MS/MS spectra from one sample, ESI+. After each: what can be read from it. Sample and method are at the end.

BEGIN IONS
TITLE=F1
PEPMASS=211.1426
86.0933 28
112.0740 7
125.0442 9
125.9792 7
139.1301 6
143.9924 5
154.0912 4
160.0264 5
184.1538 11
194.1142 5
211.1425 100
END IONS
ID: Ion formula probably C11H19N2O2+. A better scan would help confirm this. Elutes at 4.5 min.

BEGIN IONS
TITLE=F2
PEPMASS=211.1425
84.9538 5
86.0957 18 C5H12N+ (loss of C6H7NO2)
98.0589 5 C5H8NO+ (loss of C6H11NO)
130.9989 7
160.0181 7
166.1230 6 C10H16NO+ (loss of CH3NO)
175.0968 6
183.1499 6 C10H19N2O+ (loss of CO)
211.1432 100 precursor
END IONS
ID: Likely formula C11H18N2O2 ([M+H]+, ion C11H19N2O2+). A better scan would help confirm this. Estimated probability 0.71. Elutes at 4.6 min.
Chance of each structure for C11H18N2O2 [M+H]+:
  17% Cyclo(proline-leucine), CC(C)CC1NC(=O)C2CCCN2C1=O
  8% CCCCC1NC(=O)C2CCCN2C1=O
  3% CC(C)CC1NC(=O)C=CCCNC1=O (in silico)
  72% other

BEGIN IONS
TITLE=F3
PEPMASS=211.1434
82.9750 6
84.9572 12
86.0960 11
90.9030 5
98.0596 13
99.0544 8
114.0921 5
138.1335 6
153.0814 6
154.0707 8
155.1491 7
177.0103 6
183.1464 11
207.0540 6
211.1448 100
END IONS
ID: Tentatively Cyclo(proline-leucine), CC(C)CC1NC(=O)C2CCCN2C1=O or a related isomer (C11H18N2O2, [M+H]+). Elutes at 4.5 min.

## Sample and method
Study organism: Homo sapiens
Acquired on: maXis
Preparation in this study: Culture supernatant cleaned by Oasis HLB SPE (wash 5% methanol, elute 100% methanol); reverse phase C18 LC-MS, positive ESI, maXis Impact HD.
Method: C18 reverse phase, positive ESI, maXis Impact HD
Strain: Propionibacterium acnes HL053PA1
Setting: anaerobic
Medium: reinforced clostridial medium
Extract: SPE, 100% methanol elution
Material: culture supernatant
Title: HMP cultures full set
Tags: bacteria, cultures, gut
Repository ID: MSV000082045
